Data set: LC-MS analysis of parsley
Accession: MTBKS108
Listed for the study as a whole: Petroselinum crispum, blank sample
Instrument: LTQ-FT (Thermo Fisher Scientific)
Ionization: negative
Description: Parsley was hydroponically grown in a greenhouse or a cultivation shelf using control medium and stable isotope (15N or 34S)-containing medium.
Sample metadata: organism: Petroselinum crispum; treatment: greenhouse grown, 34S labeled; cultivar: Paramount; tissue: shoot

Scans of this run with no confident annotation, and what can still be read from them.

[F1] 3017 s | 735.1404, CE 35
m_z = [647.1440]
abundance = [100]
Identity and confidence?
Formula candidates: C32H31O20- (73% of fragment height). If right, neutral C32H32O20, [M-H]-.

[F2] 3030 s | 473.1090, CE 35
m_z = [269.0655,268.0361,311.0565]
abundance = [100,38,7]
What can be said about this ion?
Best ion formula, uncertain: C23H21O11-. Possibly formed in the source.
Peak formulas, by exact mass: 269.0655 C12H13O7-; 311.0565 C17H11O6-

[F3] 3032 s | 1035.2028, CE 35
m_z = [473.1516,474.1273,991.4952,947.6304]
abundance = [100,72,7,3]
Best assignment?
Best ion formula, uncertain: C48H43O26-. A better scan would help confirm this.
